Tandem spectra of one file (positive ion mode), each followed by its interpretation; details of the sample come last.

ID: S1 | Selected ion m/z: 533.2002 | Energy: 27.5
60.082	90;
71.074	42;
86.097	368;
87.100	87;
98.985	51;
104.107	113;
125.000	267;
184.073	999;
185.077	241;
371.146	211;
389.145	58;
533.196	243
Fragments with one fitting formula: 104.107 C5H14NO+, 86.097 C5H12N+. Formula candidates: C26H30N4NaO7+, score 0.13. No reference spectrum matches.

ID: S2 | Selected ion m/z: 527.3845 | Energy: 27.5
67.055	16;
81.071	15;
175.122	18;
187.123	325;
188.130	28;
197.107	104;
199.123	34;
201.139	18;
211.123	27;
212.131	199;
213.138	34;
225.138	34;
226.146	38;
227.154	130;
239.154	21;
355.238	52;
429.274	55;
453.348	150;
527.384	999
Formula candidates: C32H51N2O4+, score 0.62. Under C32H51N2O4+: fragments: 453.348 C29H45N2O2+, 355.238 C22H31N2O2+, 239.154 C16H19N2+, 227.154 C15H19N2+, 225.138 C15H17N2+, 211.123 C14H15N2+, 201.139 C13H17N2+, 199.123 C13H15N2+, 197.107 C13H13N2+, 187.123 C12H15N2+, 81.071 C6H9+, 67.055 C5H7+. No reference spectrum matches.

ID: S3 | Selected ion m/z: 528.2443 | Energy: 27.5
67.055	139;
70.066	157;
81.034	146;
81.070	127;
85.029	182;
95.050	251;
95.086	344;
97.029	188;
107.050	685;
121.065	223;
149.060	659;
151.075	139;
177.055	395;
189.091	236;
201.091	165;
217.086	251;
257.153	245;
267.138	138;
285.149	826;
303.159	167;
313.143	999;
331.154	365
Ion formula probably C25H38NO11+.
Peak formulas, by exact mass: 67.055 C5H7+ | 81.034 C5H5O+ | 81.070 C6H9+ | 85.029 C4H5O2+ | 95.050 C6H7O+ | 95.086 C7H11+ | 97.029 C5H5O2+ | 107.050 C7H7O+ | 121.065 C8H9O+ | 149.060 C9H9O2+ | 151.075 C9H11O2+ | 177.055 C10H9O3+ | 189.091 C12H13O2+ | 201.091 C13H13O2+ | 217.086 C13H13O3+ | 285.149 C18H21O3+ | 303.159 C18H23O4+
Chance of each structure for C25H34O11 [M+NH4]+: C=C1CC23CC1(O)CCC2C12CC(OC4OC(CO)C(O)C(O)C4O)CC(C)(C(=O)O1)C2C3C(=O)O: 0.07 | C=C1CC23CC1CCC2C12CC(OC4OC(CO)C(O)C(O)C4O)C(O)C(C)(C(=O)O1)C2C3C(=O)O: 0.06 | C=C1CC23CC1(O)CCC2C12CCC(OC4OC(CO)C(O)C(O)C4O)C(C)(C(=O)O1)C2C3C(=O)O: 0.05 | other: 0.82

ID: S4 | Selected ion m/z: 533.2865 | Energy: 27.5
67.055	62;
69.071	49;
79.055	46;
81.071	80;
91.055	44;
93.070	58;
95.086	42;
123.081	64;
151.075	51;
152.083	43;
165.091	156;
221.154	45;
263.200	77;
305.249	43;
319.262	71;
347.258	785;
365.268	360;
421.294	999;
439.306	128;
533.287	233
Fragments with one fitting formula: 123.081 C8H11O+, 93.070 C7H9+, 81.071 C6H9+. No confident formula. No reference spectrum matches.

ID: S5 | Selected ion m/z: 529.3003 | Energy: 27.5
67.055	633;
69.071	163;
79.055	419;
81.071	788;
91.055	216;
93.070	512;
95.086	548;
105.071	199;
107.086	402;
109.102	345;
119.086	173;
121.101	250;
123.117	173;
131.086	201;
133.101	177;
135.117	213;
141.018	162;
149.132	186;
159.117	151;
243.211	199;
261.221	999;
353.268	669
Ion C27H45O10+, likely [M+H]+ of C27H44O10; structure open. Likely class: Fatty Acyls.
Peak formulas, by exact mass: 67.055 C5H7+ | 69.071 C5H9+ | 79.055 C6H7+ | 81.071 C6H9+ | 91.055 C7H7+ | 93.070 C7H9+ | 95.086 C7H11+ | 105.071 C8H9+ | 107.086 C8H11+ | 109.102 C8H13+ | 119.086 C9H11+ | 121.101 C9H13+ | 123.117 C9H15+ | 131.086 C10H11+ | 133.101 C10H13+ | 135.117 C10H15+ | 141.018 C6H5O4+ | 149.132 C11H17+ | 159.117 C12H15+ | 243.211 C18H27+ | 261.221 C18H29O+ | 353.268 C21H37O4+
Chance of each structure for C27H44O10 [M+H]+: CCC=CCC=CCC=CCCCCCCCC(=O)OCC(O)COC1OC(C(=O)O)C(O)C(O)C1O (in silico): 0.13 | other: 0.87

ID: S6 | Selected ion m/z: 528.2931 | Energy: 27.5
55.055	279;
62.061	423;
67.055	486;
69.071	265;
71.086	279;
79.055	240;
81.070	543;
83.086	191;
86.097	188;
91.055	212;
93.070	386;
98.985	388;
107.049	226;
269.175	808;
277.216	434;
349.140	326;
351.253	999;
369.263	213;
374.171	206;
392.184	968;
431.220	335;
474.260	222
Fragments with one fitting formula: 107.049 C7H7O+, 93.070 C7H9+, 91.055 C7H7+, 86.097 C5H12N+, 83.086 C6H11+, 81.070 C6H9+, 79.055 C6H7+, 69.071 C5H9+. Possible markers: 91.055 (benzyl or tropylium). Formula candidates: C28H43NNaO7+, score 0.14. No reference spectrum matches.

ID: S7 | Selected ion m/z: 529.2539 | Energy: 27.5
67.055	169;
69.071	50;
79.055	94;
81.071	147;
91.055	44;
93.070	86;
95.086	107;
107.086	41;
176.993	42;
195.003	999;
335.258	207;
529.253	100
Tentatively the lipid LPG 18:3 (C24H43O9P, [M+Na]+).
Peak formulas, by exact mass: 67.055 C5H7+ | 69.071 C5H9+ | 79.055 C6H7+ | 81.071 C6H9+ | 91.055 C7H7+ | 93.070 C7H9+ | 95.086 C7H11+ | 107.086 C8H11+ | 176.993 C3H7NaO5P+ | 195.003 C3H9NaO6P+ | 335.258 C21H35O3+ | 529.253 precursor

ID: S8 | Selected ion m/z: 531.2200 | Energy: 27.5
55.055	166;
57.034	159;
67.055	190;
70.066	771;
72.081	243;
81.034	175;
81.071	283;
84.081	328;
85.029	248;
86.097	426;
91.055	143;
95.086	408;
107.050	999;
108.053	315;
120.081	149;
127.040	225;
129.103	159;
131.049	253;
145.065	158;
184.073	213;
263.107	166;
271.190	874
Fragments with one fitting formula: 145.065 C10H9O+, 129.103 C6H13N2O+, 127.040 C6H7O3+, 120.081 C8H10N+, 107.050 C7H7O+, 95.086 C7H11+, 91.055 C7H7+, 86.097 C5H12N+, 85.029 C4H5O2+, 84.081 C5H10N+, 81.034 C5H5O+, 72.081 C4H10N+. Possible markers: 84.081 (lysine or pipecolate immonium). No confident formula. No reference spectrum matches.

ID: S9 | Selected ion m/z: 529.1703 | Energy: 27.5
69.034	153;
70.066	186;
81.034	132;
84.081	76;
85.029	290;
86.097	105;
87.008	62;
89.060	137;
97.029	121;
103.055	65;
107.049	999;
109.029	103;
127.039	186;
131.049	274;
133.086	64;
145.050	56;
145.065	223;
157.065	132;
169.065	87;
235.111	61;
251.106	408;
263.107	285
Fragments with one fitting formula: 157.065 C11H9O+, 145.065 C10H9O+, 145.050 C6H9O4+, 133.086 C6H13O3+, 131.049 C9H7O+, 127.039 C6H7O3+, 109.029 C6H5O2+, 107.049 C7H7O+, 103.055 C8H7+, 97.029 C5H5O2+, 89.060 C4H9O2+, 87.008 C3H3O3+, 86.097 C5H12N+, 85.029 C4H5O2+, 84.081 C5H10N+, 81.034 C5H5O+. No confident formula. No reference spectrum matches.

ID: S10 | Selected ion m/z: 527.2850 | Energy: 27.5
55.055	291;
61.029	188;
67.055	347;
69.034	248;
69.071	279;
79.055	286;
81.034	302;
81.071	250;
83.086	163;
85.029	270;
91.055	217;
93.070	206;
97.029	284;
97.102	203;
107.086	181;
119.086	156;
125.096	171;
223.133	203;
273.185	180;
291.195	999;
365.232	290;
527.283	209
The ion is C27H43O10+.
Peak formulas, by exact mass: 55.055 C4H7+ | 61.029 C2H5O2+ | 67.055 C5H7+ | 69.034 C4H5O+ | 69.071 C5H9+ | 79.055 C6H7+ | 81.034 C5H5O+ | 81.071 C6H9+ | 83.086 C6H11+ | 85.029 C4H5O2+ | 91.055 C7H7+ | 93.070 C7H9+ | 97.029 C5H5O2+ | 97.102 C7H13+ | 107.086 C8H11+ | 119.086 C9H11+ | 125.096 C8H13O+ | 223.133 C13H19O3+ | 365.232 C21H33O5+ | 527.283 precursor

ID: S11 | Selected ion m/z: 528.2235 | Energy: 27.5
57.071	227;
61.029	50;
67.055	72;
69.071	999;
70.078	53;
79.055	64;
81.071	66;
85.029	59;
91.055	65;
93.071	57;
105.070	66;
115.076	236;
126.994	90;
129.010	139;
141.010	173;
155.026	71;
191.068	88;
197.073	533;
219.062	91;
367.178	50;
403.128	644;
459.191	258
Fragments with one fitting formula: 115.076 C6H11O2+, 105.070 C8H9+, 93.071 C7H9+, 91.055 C7H7+, 85.029 C4H5O2+, 81.071 C6H9+, 79.055 C6H7+. No confident formula. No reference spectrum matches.

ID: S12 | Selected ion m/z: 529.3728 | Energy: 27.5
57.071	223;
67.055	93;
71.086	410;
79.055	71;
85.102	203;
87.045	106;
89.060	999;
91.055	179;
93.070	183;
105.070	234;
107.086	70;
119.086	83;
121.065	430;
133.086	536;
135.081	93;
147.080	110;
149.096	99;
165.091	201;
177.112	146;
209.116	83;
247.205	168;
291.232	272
[M+H]+ of C29H52O8; a weak lead is CCCCCCCCCc1ccc(OCCOCCOCCOCCOCCOCCOCCO)cc1 or something close to it. Likely class: Phenol ethers.
Peak formulas, by exact mass: 57.071 C4H9+ | 67.055 C5H7+ | 71.086 C5H11+ | 79.055 C6H7+ | 85.102 C6H13+ | 87.045 C4H7O2+ | 91.055 C7H7+ | 93.070 C7H9+ | 105.070 C8H9+ | 107.086 C8H11+ | 119.086 C9H11+ | 121.065 C8H9O+ | 135.081 C9H11O+ | 147.080 C10H11O+ | 149.096 C10H13O+ | 165.091 C10H13O2+
Chance of each structure for C29H52O8 [M+H]+: CCCCCCCCCc1ccc(OCCOCCOCCOCCOCCOCCOCCO)cc1: 0.43 | CCCCCCC(C)(C)c1ccc(OCCOCCOCCOCCOCCOCCOCCO)cc1: 0.05 | CCCCCCCCCc1ccccc1OCCOCCOCCOCCOCCOCCOCCO: 0.03 | other: 0.49

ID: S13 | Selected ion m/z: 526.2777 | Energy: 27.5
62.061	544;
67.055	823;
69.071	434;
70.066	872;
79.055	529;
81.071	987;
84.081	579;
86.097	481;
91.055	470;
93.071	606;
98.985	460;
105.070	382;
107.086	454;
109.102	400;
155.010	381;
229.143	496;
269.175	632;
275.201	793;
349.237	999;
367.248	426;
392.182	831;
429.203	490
Fragments with one fitting formula: 109.102 C8H13+, 107.086 C8H11+, 105.070 C8H9+, 93.071 C7H9+, 91.055 C7H7+, 86.097 C5H12N+, 84.081 C5H10N+, 81.071 C6H9+, 79.055 C6H7+. Possible markers: 91.055 (benzyl or tropylium), 86.097 (leucine or isoleucine immonium), 84.081 (lysine or pipecolate immonium). No confident formula. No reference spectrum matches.

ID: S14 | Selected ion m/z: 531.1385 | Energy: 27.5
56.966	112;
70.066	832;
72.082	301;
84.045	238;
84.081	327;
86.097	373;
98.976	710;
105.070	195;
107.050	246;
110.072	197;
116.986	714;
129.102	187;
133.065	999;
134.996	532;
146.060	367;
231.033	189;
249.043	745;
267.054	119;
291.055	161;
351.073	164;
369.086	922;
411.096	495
Fragments with one fitting formula: 146.060 C9H8NO+, 129.102 C6H13N2O+, 110.072 C5H8N3+, 107.050 C7H7O+, 105.070 C8H9+, 86.097 C5H12N+, 84.081 C5H10N+, 84.045 C4H6NO+. Possible markers: 110.072 (histidine immonium), 84.081 (lysine or pipecolate immonium), 84.045 (glutamate or glutamine fragment). No confident formula. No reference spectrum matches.

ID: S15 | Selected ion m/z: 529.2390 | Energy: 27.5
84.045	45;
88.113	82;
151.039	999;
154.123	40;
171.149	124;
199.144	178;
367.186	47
Formula candidates: C24H37N2O11+, score 0.51. Under C24H37N2O11+: fragment formulas: 367.186 C18H27N2O6+, 199.144 C10H19N2O2+, 171.149 C9H19N2O+, 154.123 C9H16NO+, 151.039 C8H7O3+, 88.113 C5H14N+, 84.045 C4H6NO+. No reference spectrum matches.

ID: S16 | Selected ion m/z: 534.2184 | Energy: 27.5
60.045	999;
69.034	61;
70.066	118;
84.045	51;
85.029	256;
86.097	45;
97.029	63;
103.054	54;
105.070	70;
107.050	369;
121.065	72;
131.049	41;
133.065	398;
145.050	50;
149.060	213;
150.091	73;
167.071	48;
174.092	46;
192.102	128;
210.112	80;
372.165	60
Ion formula probably C23H36NO13+.
Peak formulas, by exact mass: 60.045 C2H6NO+ | 69.034 C4H5O+ | 70.066 C4H8N+ | 84.045 C4H6NO+ | 85.029 C4H5O2+ | 86.097 C5H12N+ | 97.029 C5H5O2+ | 103.054 C8H7+ | 105.070 C8H9+ | 107.050 C7H7O+ | 121.065 C8H9O+ | 131.049 C9H7O+ | 133.065 C9H9O+ | 145.050 C6H9O4+ | 149.060 C9H9O2+ | 150.091 C9H12NO+ | 167.071 C9H11O3+ | 174.092 C11H12NO+ | 192.102 C11H14NO2+ | 210.112 C11H16NO3+ | 372.165 C17H26NO8+

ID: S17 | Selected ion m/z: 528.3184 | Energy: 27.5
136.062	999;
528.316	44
Ion formula probably C28H42N5O5+.
Peak formulas, by exact mass: 136.062 C5H6N5+ | 528.316 precursor

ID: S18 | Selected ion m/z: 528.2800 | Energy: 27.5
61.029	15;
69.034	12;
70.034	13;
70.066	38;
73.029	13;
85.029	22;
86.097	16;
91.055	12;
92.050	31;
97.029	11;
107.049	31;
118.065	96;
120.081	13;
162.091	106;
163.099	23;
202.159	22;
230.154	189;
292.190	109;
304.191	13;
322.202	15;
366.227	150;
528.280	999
Ion formula probably C26H42NO10+.
Peak formulas, by exact mass: 61.029 C2H5O2+ | 69.034 C4H5O+ | 70.066 C4H8N+ | 73.029 C3H5O2+ | 85.029 C4H5O2+ | 86.097 C5H12N+ | 91.055 C7H7+ | 92.050 C6H6N+ | 97.029 C5H5O2+ | 107.049 C7H7O+ | 118.065 C8H8N+ | 120.081 C8H10N+ | 162.091 C10H12NO+ | 163.099 C10H13NO+• | 202.159 C14H20N+ | 230.154 C15H20NO+ | 304.191 C18H26NO3+ | 322.202 C18H28NO4+ | 528.280 precursor

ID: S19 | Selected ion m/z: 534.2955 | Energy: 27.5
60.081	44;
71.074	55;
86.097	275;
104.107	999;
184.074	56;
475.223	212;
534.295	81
Likely the lipid LPC 16:0 (C24H50NO7P, [M+K]+).
Peak formulas, by exact mass: 60.081 C3H10N+ | 86.097 C5H12N+ | 104.107 C5H14NO+ | 475.223 C21H41KO7P+ | 534.295 precursor

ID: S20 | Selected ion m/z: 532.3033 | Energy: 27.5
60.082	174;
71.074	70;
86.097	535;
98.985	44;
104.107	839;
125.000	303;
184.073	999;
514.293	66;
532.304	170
Tentatively the lipid PC 18:3 (C26H46NO8P, [M+H]+).
Peak formulas, by exact mass: 60.082 C3H10N+ | 86.097 C5H12N+ | 98.985 H4O4P+ | 104.107 C5H14NO+ | 125.000 C2H6O4P+ | 184.073 C5H15NO4P+ | 514.293 C26H45NO7P+ | 532.304 precursor

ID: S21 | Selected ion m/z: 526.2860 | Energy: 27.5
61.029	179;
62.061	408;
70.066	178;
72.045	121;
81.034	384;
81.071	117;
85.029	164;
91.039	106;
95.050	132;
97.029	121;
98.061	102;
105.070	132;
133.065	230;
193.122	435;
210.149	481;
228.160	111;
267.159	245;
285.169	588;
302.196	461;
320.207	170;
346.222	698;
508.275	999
Ion C23H44NO12+, likely [M+H]+ of C23H43NO12; structure open.
Peak formulas, by exact mass: 61.029 C2H5O2+ | 62.061 C2H8NO+ | 70.066 C4H8N+ | 72.045 C3H6NO+ | 81.034 C5H5O+ | 81.071 C6H9+ | 85.029 C4H5O2+ | 91.039 C3H7O3+ | 95.050 C6H7O+ | 97.029 C5H5O2+ | 98.061 C5H8NO+ | 105.070 C8H9+ | 133.065 C9H9O+ | 193.122 C12H17O2+ | 210.149 C12H20NO2+ | 228.160 C12H22NO3+ | 267.159 C15H23O4+ | 302.196 C15H28NO5+ | 508.275 C23H42NO11+

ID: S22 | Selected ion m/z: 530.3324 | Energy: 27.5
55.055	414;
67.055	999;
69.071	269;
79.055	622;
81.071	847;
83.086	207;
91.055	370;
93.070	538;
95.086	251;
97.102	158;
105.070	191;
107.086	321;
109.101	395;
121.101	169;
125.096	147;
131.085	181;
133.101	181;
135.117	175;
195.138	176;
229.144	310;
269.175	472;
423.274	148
Ion C27H48NO9+, likely [M+NH4]+ of C27H44O9; structure open.
Peak formulas, by exact mass: 55.055 C4H7+ | 67.055 C5H7+ | 69.071 C5H9+ | 79.055 C6H7+ | 81.071 C6H9+ | 83.086 C6H11+ | 91.055 C7H7+ | 93.070 C7H9+ | 95.086 C7H11+ | 97.102 C7H13+ | 105.070 C8H9+ | 107.086 C8H11+ | 109.101 C8H13+ | 121.101 C9H13+ | 125.096 C8H13O+ | 131.085 C10H11+ | 133.101 C10H13+ | 135.117 C10H15+ | 195.138 C12H19O2+ | 229.144 C12H21O4+ | 269.175 C15H25O4+ | 423.274 C24H39O6+

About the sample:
Source given for the study: Cucurbita moschata
Mass spectrometer: Q Exactive
Title: Reference metabolome of Cucurbita moschata, several tissues, redundant spectra removed
